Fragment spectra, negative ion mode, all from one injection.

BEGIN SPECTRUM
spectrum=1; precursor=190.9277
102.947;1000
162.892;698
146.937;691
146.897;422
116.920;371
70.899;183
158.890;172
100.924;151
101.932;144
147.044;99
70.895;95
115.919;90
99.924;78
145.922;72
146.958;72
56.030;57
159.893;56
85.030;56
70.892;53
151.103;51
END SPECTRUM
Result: Likely inorganic or metal-containing ion. Confidence 0.80. The spectrum may be mixed. Retention 5.5 min. CE 21.5.

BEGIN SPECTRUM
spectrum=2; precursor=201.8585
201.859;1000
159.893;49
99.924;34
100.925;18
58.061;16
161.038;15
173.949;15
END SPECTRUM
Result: Likely inorganic or metal-containing ion. Confidence 0.80. The spectrum may be mixed. Retention 5.5 min. CE 21.5.

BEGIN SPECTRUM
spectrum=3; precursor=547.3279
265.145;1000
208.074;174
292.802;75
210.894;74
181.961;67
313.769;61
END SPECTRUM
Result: Best ion formula, uncertain: C31H47O8-. Confidence 0.51. Retention 5.5 min. CE 21.5.
Fragment ions: 265.145: C15H21O4-; 208.074: C11H12O4-•

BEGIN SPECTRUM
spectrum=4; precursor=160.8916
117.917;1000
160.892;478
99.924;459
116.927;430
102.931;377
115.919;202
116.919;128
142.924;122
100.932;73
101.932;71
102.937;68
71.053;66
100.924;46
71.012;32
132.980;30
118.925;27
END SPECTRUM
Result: Likely inorganic or metal-containing ion. Confidence 0.80. The spectrum may be mixed. Retention 5.7 min. CE 21.5.

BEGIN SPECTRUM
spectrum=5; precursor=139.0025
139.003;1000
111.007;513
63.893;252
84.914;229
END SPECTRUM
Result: Likely inorganic or metal-containing ion. A better scan would help confirm this. Confidence 0.78. Retention 5.7 min. CE 21.5.

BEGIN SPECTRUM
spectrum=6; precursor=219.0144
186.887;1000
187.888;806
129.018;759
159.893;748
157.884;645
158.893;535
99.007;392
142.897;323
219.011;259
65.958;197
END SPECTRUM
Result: Likely inorganic or metal-containing ion. Confidence 0.80. The spectrum may be mixed. Retention 5.8 min. CE 21.5.

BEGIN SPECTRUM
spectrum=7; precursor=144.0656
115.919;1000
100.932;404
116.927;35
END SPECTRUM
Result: Likely inorganic or metal-containing ion. Confidence 0.80. Retention 5.9 min. CE 21.5.

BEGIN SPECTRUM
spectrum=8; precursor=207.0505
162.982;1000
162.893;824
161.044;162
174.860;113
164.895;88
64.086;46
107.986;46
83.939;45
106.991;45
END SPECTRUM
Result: Likely inorganic or metal-containing ion. Confidence 0.80. The spectrum may be mixed. Retention 5.9 min. CE 21.5.

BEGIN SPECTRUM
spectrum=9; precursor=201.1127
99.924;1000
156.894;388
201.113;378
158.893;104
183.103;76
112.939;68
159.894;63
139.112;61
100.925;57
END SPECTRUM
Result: Likely inorganic or metal-containing ion. A better scan would help confirm this. Confidence 0.78. The spectrum may be mixed. Retention 6.0 min. CE 21.5.

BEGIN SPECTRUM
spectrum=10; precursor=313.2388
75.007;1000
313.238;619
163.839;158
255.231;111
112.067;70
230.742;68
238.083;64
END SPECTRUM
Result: Likely formula C18H34O4 ([M-H]-, ion C18H33O4-). Some main peaks are unassigned, so the spectrum may be mixed. Retention 6.1 min. CE 21.5.

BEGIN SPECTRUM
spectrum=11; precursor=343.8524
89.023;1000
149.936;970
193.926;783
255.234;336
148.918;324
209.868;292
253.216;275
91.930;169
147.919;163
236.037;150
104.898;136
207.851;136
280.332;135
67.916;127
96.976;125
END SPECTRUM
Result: Likely inorganic or metal-containing ion. Confidence 0.80. Retention 6.1 min. CE 21.5.

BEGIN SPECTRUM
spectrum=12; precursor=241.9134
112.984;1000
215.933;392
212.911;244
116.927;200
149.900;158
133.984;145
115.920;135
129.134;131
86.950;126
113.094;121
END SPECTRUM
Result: Likely inorganic or metal-containing ion. Confidence 0.80. Retention 6.4 min. CE 21.5.

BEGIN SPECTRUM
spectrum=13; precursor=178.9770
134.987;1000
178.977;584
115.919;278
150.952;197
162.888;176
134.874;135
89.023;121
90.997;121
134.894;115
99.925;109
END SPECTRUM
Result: Likely inorganic or metal-containing ion. Confidence 0.80. Retention 6.4 min. CE 21.5.

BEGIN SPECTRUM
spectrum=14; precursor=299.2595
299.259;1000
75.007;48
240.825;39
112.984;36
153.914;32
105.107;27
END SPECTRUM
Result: Likely formula C18H36O3 ([M-H]-, ion C18H35O3-). Retention 6.5 min. CE 21.5.

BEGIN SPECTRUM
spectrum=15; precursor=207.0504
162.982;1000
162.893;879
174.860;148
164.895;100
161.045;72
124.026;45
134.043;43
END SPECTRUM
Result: Likely inorganic or metal-containing ion. Confidence 0.80. The spectrum may be mixed. Retention 6.5 min. CE 21.5.

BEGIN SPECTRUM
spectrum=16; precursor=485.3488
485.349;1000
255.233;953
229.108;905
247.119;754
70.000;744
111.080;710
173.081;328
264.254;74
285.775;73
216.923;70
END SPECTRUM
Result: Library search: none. Tentative formulas, best first: C27H49O7- (48% of fragment height). The first would be C27H50O7 as [M-H]-. If C27H49O7-: fragment formulas: 255.233 C16H31O2-, 247.119 C11H19O6-, 229.108 C11H17O5-, 173.081 C8H13O4-. Retention 6.6 min. CE 21.5.

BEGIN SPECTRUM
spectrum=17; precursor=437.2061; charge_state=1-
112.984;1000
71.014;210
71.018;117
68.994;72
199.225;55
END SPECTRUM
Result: Best ion formula, uncertain: C23H30N2NaO5-. This ion alone may not settle the call. Retention 6.7 min. CE 21.5.

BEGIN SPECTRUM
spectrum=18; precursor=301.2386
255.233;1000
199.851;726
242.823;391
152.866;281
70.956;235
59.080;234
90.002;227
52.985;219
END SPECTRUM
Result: Composition C17H33O4-; not identified further. Some main peaks are unassigned, so the spectrum may be mixed. Retention 6.7 min. CE 21.5.

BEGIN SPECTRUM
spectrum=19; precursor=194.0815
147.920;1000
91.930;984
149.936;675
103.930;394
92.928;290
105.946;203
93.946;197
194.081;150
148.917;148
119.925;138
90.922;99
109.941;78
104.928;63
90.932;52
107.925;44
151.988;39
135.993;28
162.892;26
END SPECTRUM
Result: Likely inorganic or metal-containing ion. Confidence 0.80. The spectrum may be mixed. Retention 6.7 min. CE 21.5.

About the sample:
Organism: Solanum lycopersicum
Mass spectrometer: Thermo Q Exactive Plus Orbitrap
Preparation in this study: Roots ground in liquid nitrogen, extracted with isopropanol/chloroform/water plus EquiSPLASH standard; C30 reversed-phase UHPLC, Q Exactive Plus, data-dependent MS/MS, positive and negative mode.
Treatment: control (no waterlogging)
Extract: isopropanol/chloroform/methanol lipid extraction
Material: roots
Strain: Moneymaker
Method: C30 reversed phase, negative mode
Dataset: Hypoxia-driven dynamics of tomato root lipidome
